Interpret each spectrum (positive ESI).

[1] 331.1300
190.0497:999[C10H8NO3+] 140.0705:639[C7H10NO2+] 146.0600:313[C9H8NO+] 122.0600:304[C7H8NO+] 86.0964:130[C5H12N+] 148.0757:121[C9H10NO+] 192.0652:118[C10H10NO3+] 149.0598:103[C9H9O2+] 331.1299:76[C17H19N2O5+ (precursor)] 94.0651:67[C6H8N+]
Call: Tentative composition C17H19N2O5+. Elutes at 102 s.

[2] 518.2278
229.1547:999[C11H21N2O3+] 70.0654:749[C4H8N+] 272.0696:204 309.1436:201 176.0376:193[C6H10NO3S+] 175.0535:163 290.0800:143[C10H16N3O5S+] 84.0444:134[C4H6NO+] 111.0552:112[C5H7N2O+] 87.0553:72[C3H7N2O+]
Call: Ion C21H36N5O8S+, likely [M+H]+ of C21H35N5O8S; structure open. Elutes at 113 s.

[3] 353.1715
194.0811:999[C10H12NO3+] 212.0917:809[C10H14NO4+] 168.1019:475[C9H14NO2+] 152.0706:195[C8H10NO2+] 304.1170:176[C16H18NO5+ (CH7NO lost)] 257.1281:175[C15H17N2O2+ (C2H8O4 lost)] 258.1115:96[C15H16NO3+ (C2H9NO3 lost)] 303.1336:53[C16H19N2O4+ (CH6O2 lost)] 124.0758:49[C7H10NO+] 166.0864:41[C9H12NO2+]
Call: Tentative composition C17H25N2O6+. Elutes at 120 s.

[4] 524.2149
524.2147:999[C21H35N5NaO7S+ (precursor)] 411.1310:598[C15H24N4NaO6S+] 268.0725:330 314.0777:317 296.0672:214 235.0689:103[C9H12N2NaO4+] 86.0966:100[C5H12N+] 297.0499:84[C7H13N4O7S+] 70.0654:79[C4H8N+] 72.0810:55[C4H10N+]
Call: Ion C21H35N5NaO7S+, likely [M+Na]+ of C21H35N5O7S; structure open. Likely class: Polypeptides. This ion alone may not settle the call. Elutes at 136 s.

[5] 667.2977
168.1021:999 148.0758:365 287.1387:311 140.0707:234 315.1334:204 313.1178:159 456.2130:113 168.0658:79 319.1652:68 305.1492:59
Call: Fragments with one fitting formula: 168.0658 C8H10NO3+, 140.0707 C7H10NO2+. Elutes at 142 s.

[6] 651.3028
482.2286:999[C26H32N3O6+] 287.1386:818[C16H19N2O3+] 327.1337:727[C18H19N2O4+] 341.1498:545[C19H21N2O4+] 305.1490:423[C16H21N2O4+] 140.0706:421[C7H10NO2+] 148.0757:401[C9H10NO+] 367.1293:242[C20H19N2O5+] 289.1542:238[C16H21N2O3+] 508.2078:205[C27H30N3O7+]
Call: Ion C34H43N4O9+, likely [M+H]+ of C34H42N4O9; structure open. Elutes at 150 s.

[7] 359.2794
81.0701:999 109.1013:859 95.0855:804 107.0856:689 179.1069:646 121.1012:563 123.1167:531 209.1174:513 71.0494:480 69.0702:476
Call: Fragments with one fitting formula: 123.1167 C9H15+, 121.1012 C9H13+, 109.1013 C8H13+, 107.0856 C8H11+, 95.0855 C7H11+, 81.0701 C6H9+, 71.0494 C4H7O+, 69.0702 C5H9+. Elutes at 169 s.

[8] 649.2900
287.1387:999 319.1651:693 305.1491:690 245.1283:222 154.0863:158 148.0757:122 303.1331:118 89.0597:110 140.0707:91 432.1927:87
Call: Ranked ion formulas (unconfirmed): C39H41N2O7+ (93% of fragment height). Fragments with one fitting formula: 154.0863 C8H12NO2+, 140.0707 C7H10NO2+, 89.0597 C4H9O2+. Elutes at 171 s.

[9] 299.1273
87.0441:999[C4H7O2+] 133.0648:803[C9H9O+] 107.0492:750[C7H7O+] 150.0914:596 89.0598:479 162.0551:408 133.0861:224 263.1065:221[C18H15O2+ (2 H2O lost)] 283.1749:175 281.1178:157[C18H17O3+ (H2O lost)]
Call: Tentatively Enterolactone, O=C1OCC(Cc2cccc(O)c2)C1Cc1cccc(O)c1 (C18H18O4, [M+H]+). Elutes at 182 s.
Chance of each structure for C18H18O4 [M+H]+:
Enterolactone, O=C1OCC(Cc2cccc(O)c2)C1Cc1cccc(O)c1 (0.63)
3,4-bis[(4-hydroxyphenyl)methyl]oxolan-2-one, O=C1OCC(Cc2ccc(O)cc2)C1Cc1ccc(O)cc1 (0.07)
other (0.30)

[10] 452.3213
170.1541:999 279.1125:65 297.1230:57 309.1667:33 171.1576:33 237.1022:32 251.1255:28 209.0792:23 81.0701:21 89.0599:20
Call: Ranked ion formulas (unconfirmed): C22H46NO8+ (65% of fragment height). Fragments with one fitting formula: 170.1541 C10H20NO+. Elutes at 184 s.

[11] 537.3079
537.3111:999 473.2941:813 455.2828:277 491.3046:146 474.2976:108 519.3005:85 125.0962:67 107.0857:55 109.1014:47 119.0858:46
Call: Ranked ion formulas (unconfirmed): C28H46N2O6P+ (96% of fragment height). Precursor loses CH2O2 to 491.3046, CH2O2 + H2O to 473.2941. Fragments with one fitting formula: 125.0962 C8H13O+, 119.0858 C9H11+, 109.1014 C8H13+, 107.0857 C8H11+. Elutes at 194 s.

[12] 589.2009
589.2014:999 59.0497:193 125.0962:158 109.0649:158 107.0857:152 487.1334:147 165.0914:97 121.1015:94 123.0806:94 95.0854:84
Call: Ranked ion formulas (unconfirmed): C40H29O5+ (96% of fragment height). Fragments with one fitting formula: 125.0962 C8H13O+, 123.0806 C8H11O+, 121.1015 C9H13+, 109.0649 C7H9O+, 107.0857 C8H11+, 95.0854 C7H11+, 59.0497 C3H7O+. Elutes at 201 s.

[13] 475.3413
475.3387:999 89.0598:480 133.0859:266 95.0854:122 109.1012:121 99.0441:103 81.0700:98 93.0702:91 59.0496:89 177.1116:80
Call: Fragments with one fitting formula: 133.0859 C6H13O3+, 109.1012 C8H13+, 99.0441 C5H7O2+, 95.0854 C7H11+, 93.0702 C7H9+, 89.0598 C4H9O2+, 81.0700 C6H9+, 59.0496 C3H7O+. Possible markers: 133.0859 (polyethylene glycol unit), 89.0598 (polyethylene glycol unit). Elutes at 204 s.

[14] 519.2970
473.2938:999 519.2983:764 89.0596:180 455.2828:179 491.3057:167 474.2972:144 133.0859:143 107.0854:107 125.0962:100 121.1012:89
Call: Ranked ion formulas (unconfirmed): C26H47O8S+ (94% of fragment height). Precursor loses CH2O2 to 473.2938, CH2O2 + H2O to 455.2828. Fragments with one fitting formula: 133.0859 C6H13O3+, 125.0962 C8H13O+, 121.1012 C9H13+, 107.0854 C8H11+, 89.0596 C4H9O2+. Possible markers: 89.0596 (polyethylene glycol unit). Elutes at 222 s.

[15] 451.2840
163.1116:999[C11H15O+] 109.0648:683[C7H9O+] 107.0855:369[C8H11+] 167.0703:268[C9H11O3+] 223.1319:237[C13H19O3+] 145.1011:234[C11H13+] 93.0698:234[C7H9+] 157.1011:219[C12H13+] 183.1166:187[C14H15+] 105.0698:186[C8H9+]
Call: Tentative composition C29H39O4+. Elutes at 229 s.

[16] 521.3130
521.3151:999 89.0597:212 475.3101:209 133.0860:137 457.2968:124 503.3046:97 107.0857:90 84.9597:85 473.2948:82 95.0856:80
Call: Precursor loses H2O to 503.3046, CH2O2 + H2O to 457.2968. Fragments with one fitting formula: 133.0860 C6H13O3+, 107.0857 C8H11+, 95.0856 C7H11+, 89.0597 C4H9O2+. Possible markers: 133.0860 (polyethylene glycol unit), 89.0597 (polyethylene glycol unit). Elutes at 235 s.

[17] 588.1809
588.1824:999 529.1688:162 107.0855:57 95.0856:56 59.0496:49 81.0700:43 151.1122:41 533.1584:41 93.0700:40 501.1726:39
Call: Fragments with one fitting formula: 151.1122 C10H15O+, 107.0855 C8H11+, 95.0856 C7H11+, 93.0700 C7H9+, 81.0700 C6H9+, 59.0496 C3H7O+. Elutes at 255 s.

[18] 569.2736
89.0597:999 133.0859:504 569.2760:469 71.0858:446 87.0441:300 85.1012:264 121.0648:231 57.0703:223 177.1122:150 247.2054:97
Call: Ranked ion formulas (unconfirmed): C32H41O9+ (91% of fragment height). If C32H41O9+: main product ions: 247.2054 C17H27O+, 121.0648 C8H9O+, 87.0441 C4H7O2+, 85.1012 C6H13+, 71.0858 C5H11+, 57.0703 C4H9+. Elutes at 274 s.

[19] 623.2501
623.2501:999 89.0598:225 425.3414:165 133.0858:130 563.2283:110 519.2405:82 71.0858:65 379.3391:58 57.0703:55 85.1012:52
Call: Precursor loses C2H4O2 to 563.2283. Fragments with one fitting formula: 89.0598 C4H9O2+, 85.1012 C6H13+, 71.0858 C5H11+, 57.0703 C4H9+. Possible markers: 89.0598 (polyethylene glycol unit). Elutes at 276 s.

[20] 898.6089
89.0597:999[C4H9O2+] 133.0858:583[C6H13O3+] 87.0441:336[C4H7O2+] 71.0858:312[C5H11+] 291.2312:194[C19H31O2+] 85.1012:183[C6H13+] 247.2054:175[C17H27O+] 57.0703:140[C4H9+] 177.1122:132[C8H17O4+] 131.0702:111[C6H11O3+]
Call: [M+NH4]+ of C45H84O16; a weak lead is CCCCCCCCCc1ccc(OCCOCCOCCOCCOCCOCCOCCOCCOCCOCCOCCOCCOCCOCCOCCO)cc1 or something close to it. Elutes at 279 s.
Chance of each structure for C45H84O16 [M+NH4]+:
CCCCCCCCCc1ccc(OCCOCCOCCOCCOCCOCCOCCOCCOCCOCCOCCOCCOCCOCCOCCO)cc1 (0.39)
CCC(C)CCC(CC)c1ccc(OCCOCCOCCOCCOCCOCCOCCOCCOCCOCCOCCOCCOCCOCCOCCO)cc1 (0.04)
other (0.57)

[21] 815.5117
815.5134:999[C41H76NaO14+ (precursor)] 89.0594:313[C4H9O2+] 133.0859:157[C6H13O3+] 111.0415:148[C4H8NaO2+] 287.1462:119[C12H24NaO6+] 171.0626:67[C6H12NaO4+] 155.0672:63[C6H12NaO3+] 199.0944:60[C8H16NaO4+] 215.0887:56[C8H16NaO5+] 127.0366:54[C4H8NaO3+]
Call: Ion C41H76NaO14+, likely [M+Na]+ of C41H76O14; structure open. Elutes at 280 s.
Chance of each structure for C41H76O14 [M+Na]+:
CCCCCCCCCc1ccc(OCCOCCOCCOCCOCCOCCOCCOCCOCCOCCOCCOCCOCCO)cc1 (0.31)
CCCCCCC(C)(C)c1ccc(OCCOCCOCCOCCOCCOCCOCCOCCOCCOCCOCCOCCOCCO)cc1 (0.10)
other (0.59)

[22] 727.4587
727.4606:999[C37H68NaO12+ (precursor)] 89.0598:166[C4H9O2+] 155.0680:67[C6H12NaO3+] 71.0857:66[C5H11+] 133.0861:61[C6H13O3+] 57.0704:30[C4H9+] 87.0441:29[C4H7O2+] 199.0940:26[C8H16NaO4+] 111.0420:24[C4H8NaO2+] 287.1489:23[C14H23O6+]
Call: [M+Na]+ of C37H68O12; a weak lead is CCCCCCCCCc1ccc(OCCOCCOCCOCCOCCOCCOCCOCCOCCOCCOCCO)cc1 or something close to it. This ion alone may not settle the call. Elutes at 283 s.

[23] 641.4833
89.0597:999[C4H9O2+] 133.0859:539[C6H13O3+] 71.0858:361[C5H11+] 57.0703:352[C4H9+] 85.1012:202[C6H13+] 177.1123:116[C8H17O4+] 155.1429:99[C10H19O+] 95.0854:97[C7H11+] 137.1324:92[C10H17+] 87.0441:87[C4H7O2+]
Call: Ion C33H69O11+, likely [M+H]+ of C33H68O11; structure open. Elutes at 297 s.
Chance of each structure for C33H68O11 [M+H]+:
C13-Alcohol-10-ethoxylate, CCCCCCCCCCCCCOCCOCCOCCOCCOCCOCCOCCOCCOCCOCCO (0.16)
other (0.84)

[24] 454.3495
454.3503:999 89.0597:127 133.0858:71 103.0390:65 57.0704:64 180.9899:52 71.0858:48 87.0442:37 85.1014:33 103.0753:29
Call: Fragments with one fitting formula: 103.0390 C4H7O3+, 89.0597 C4H9O2+, 87.0442 C4H7O2+, 85.1014 C6H13+, 71.0858 C5H11+, 57.0704 C4H9+. Possible markers: 89.0597 (polyethylene glycol unit). Elutes at 300 s.

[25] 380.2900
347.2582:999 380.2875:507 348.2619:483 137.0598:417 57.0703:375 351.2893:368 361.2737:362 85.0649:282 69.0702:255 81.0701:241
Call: Fragments with one fitting formula: 85.0649 C5H9O+, 81.0701 C6H9+, 69.0702 C5H9+, 57.0703 C4H9+. Elutes at 309 s.

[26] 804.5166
145.1015:999[C11H13+] 119.0856:983[C9H11+] 133.1011:567[C10H13+] 159.1172:522[C12H15+] 197.1325:513[C15H17+] 157.1012:507[C12H13+] 105.0701:494[C8H9+] 173.1327:477[C13H17+] 107.0856:442[C8H11+] 143.0858:427[C11H11+]
Call: Tentative composition C45H75NO9P+. Elutes at 310 s.

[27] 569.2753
569.2755:999[C33H37N4O5+ (precursor)] 551.2658:227[C33H35N4O4+ (H2O lost)] 525.2860:206[C32H37N4O3+ (CO2 lost)] 541.2792:64[C32H37N4O4+ (CO lost)] 452.2565:54 540.2717:54[C32H36N4O4+•] 552.2669:52 478.2369:47[C32H32NO3+ (CH5N3O2 lost)] 437.2344:44[C28H29N4O+] 423.2176:43[C27H27N4O+]
Call: Ion C33H37N4O5+, likely [M+H]+ of C33H36N4O5; structure open. Elutes at 316 s.
Chance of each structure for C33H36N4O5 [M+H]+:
C=CC1C2=Cc3[nH]c(c(CCC(=O)O)c3C)C=c3[nH]c(c(C)c3CCC(=O)O)=Cc3[nH]c(c(=CO)c3C)=CC(=C1C)N2 (0.14)
C=Cc1c2[nH]c(c1C)C=C1NC(=C(C=O)c3[nH]c(c(C)c3C(=O)O)C=c3[nH]c(c(C)c3CC)=C2)C(CCC(=O)O)C1C (0.10)
COC(=O)CCC1C2=C3c4[nH]c(c(C)c4C(=O)C3C(=O)O)C=c3[nH]c(c(C)c3C)=Cc3[nH]c(c(C)c3C)C=C(N2)C1C (0.09)
C=Cc1c2[nH]c(c1C)C=C1NC(=Cc3[nH]c(c(C)c3C(=O)O)C=c3[nH]c(c(C)c3CC)=C2C=O)C(CCC(=O)O)C1C (0.06)
other (0.61)

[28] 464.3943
151.0966:999[C6H15O4+] 89.0598:602 133.0860:118 107.0705:35 152.1000:29 447.3455:19 80.9480:10
Call: Tentative composition C25H54NO6+. This ion alone may not settle the call. Elutes at 326 s.

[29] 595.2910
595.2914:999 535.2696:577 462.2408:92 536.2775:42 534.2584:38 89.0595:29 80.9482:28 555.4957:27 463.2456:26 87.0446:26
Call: Precursor loses C2H4O2 to 535.2696. Fragments with one fitting formula: 89.0595 C4H9O2+. Elutes at 339 s.

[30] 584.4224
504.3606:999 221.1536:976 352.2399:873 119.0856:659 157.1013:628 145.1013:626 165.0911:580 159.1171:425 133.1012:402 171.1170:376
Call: Ranked ion formulas (unconfirmed): C36H59NO3P+ (100% of fragment height). Fragments with one fitting formula: 171.1170 C13H15+, 159.1171 C12H15+, 157.1013 C12H13+, 145.1013 C11H13+, 133.1012 C10H13+, 119.0856 C9H11+. Elutes at 351 s.

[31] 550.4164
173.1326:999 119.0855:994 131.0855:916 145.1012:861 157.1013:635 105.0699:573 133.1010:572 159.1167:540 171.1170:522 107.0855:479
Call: Fragments with one fitting formula: 173.1326 C13H17+, 171.1170 C13H15+, 159.1167 C12H15+, 157.1013 C12H13+, 145.1012 C11H13+, 133.1010 C10H13+, 131.0855 C10H11+, 119.0855 C9H11+, 107.0855 C8H11+, 105.0699 C8H9+. Elutes at 394 s.

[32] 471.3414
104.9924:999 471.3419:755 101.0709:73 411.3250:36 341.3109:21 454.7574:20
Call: Ranked ion formulas (unconfirmed): C25H47N2O6+ (73% of fragment height). Fragments with one fitting formula: 101.0709 C4H9N2O+. Elutes at 408 s.

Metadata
Source given for the study: environmental samples
MS platform: Q Exactive
Preparation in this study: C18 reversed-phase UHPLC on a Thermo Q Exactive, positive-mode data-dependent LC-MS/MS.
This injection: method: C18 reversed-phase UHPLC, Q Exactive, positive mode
Study: EMP 500 Metabolomics
